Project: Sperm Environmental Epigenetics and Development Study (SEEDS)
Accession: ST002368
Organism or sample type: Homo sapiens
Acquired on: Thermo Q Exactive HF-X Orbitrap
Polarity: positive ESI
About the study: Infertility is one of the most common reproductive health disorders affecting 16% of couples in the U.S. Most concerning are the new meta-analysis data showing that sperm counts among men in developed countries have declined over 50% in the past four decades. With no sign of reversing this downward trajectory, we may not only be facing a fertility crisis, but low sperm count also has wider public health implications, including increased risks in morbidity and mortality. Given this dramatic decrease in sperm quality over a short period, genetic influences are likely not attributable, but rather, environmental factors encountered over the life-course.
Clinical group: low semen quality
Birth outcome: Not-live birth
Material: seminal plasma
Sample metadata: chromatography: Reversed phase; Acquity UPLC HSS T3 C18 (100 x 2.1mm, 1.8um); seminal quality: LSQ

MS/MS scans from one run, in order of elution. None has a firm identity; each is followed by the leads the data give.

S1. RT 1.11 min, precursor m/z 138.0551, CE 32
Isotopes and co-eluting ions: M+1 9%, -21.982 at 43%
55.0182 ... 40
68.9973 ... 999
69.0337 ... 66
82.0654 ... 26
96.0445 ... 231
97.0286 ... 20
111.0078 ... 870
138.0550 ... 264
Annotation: Ion formula probably C7H8NO2+. Possibly formed in the source.
Assigned peaks: 55.0182 C3H3O+; 68.9973 C3HO2+; 69.0337 C4H5O+; 96.0445 C5H6NO+; 138.0550 C7H8NO2+ (precursor)

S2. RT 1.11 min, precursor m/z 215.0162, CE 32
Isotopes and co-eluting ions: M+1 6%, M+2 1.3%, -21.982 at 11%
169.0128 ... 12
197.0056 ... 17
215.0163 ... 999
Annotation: [M+Na]+ of C6H8O7; best candidate, uncertain: Citric acid, O=C(O)CC(O)(CC(=O)O)C(=O)O.
Chance of each structure for C6H8O7 [M+Na]+: Citric acid, O=C(O)CC(O)(CC(=O)O)C(=O)O, p=0.56; Isocitric acid, O=C(O)CC(C(=O)O)C(O)C(=O)O, p=0.14; Glucaro-1,4-lactone, O=C1OC(C(O)C(=O)O)C(O)C1O, p=0.05; 3-hydroxypropane-1,1,3-tricarboxylic acid, O=C(O)C(O)CC(C(=O)O)C(=O)O, p=0.04; 5-dehydro-4-deoxy-glucaric acid, O=C(O)C(=O)CC(O)C(O)C(=O)O, p=0.03; other, p=0.18
Assigned peaks: 197.0056 C6H6NaO6+; 215.0163 C6H8NaO7+ (precursor)

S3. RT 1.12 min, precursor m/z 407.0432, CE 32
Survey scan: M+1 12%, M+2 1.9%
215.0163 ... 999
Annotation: [2M+Na]+ of C6H8O7; best candidate, uncertain: Citric acid, O=C(O)CC(O)(CC(=O)O)C(=O)O. Another ion of the same compound would help confirm this.
Assigned peaks: 215.0163 C6H8NaO7+

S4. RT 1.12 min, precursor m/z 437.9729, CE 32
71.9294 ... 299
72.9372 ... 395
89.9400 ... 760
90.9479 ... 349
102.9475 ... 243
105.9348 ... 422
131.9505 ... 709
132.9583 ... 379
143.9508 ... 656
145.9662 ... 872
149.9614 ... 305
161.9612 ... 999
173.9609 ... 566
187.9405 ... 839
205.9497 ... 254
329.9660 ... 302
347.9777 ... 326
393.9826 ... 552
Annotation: Likely inorganic or metal-containing ion.

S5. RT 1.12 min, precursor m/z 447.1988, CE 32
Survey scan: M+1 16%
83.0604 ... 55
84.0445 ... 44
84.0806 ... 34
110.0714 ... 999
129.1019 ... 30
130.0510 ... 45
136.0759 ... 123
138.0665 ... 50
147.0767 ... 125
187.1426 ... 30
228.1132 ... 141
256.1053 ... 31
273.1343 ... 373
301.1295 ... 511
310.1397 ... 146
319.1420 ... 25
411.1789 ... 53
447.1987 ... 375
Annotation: [M+H]+ of C20H26N6O6; probably NC(=O)CCC(NC(=O)C(Cc1ccc(O)cc1)NC(=O)C(N)Cc1cnc[nH]1)C(=O)O or a near isomer. Likely class: Polypeptides.
Chance of each structure for C20H26N6O6 [M+H]+: NC(=O)CCC(NC(=O)C(Cc1ccc(O)cc1)NC(=O)C(N)Cc1cnc[nH]1)C(=O)O, p=0.74; other, p=0.26
Assigned peaks: 83.0604 C4H7N2+; 84.0445 C4H6NO+; 110.0714 C5H8N3+; 130.0510 C5H8NO3+; 136.0759 C8H10NO+; 138.0665 C6H8N3O+; 147.0767 C5H11N2O3+; 228.1132 C13H14N3O+; 301.1295 C15H17N4O3+; 310.1397 C14H20N3O5+; 411.1789 C20H23N6O4+; 447.1987 C20H27N6O6+ (precursor)

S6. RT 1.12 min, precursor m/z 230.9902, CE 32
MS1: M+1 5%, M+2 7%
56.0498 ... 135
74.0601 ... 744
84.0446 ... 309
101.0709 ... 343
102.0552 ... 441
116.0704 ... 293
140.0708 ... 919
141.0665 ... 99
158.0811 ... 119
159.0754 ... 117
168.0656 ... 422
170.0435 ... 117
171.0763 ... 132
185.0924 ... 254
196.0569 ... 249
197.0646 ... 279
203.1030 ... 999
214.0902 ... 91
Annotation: Ion formula C6H8KO7+; adduct and structure open. Another ion of the same compound would help confirm this. Much of the strong signal is not assigned to this ion.

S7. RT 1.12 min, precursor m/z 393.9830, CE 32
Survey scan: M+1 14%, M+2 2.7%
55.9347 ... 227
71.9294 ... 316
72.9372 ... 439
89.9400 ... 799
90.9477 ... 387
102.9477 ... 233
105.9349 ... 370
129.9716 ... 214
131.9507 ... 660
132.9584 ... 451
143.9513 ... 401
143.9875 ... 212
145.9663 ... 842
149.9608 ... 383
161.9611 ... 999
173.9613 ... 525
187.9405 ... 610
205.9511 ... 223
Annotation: Likely inorganic or metal-containing ion.

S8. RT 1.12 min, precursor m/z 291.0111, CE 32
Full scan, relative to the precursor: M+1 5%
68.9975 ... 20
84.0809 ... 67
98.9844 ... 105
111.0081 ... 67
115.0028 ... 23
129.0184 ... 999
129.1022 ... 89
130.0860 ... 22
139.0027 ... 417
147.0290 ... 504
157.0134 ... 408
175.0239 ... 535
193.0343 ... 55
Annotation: Likely formula C6H11O11P ([M+H]+, ion C6H12O11P+).
Assigned peaks: 98.9844 H4O4P+; 111.0081 C5H3O3+; 129.0184 C5H5O4+; 147.0290 C5H7O5+; 157.0134 C6H5O5+; 193.0343 C6H9O7+
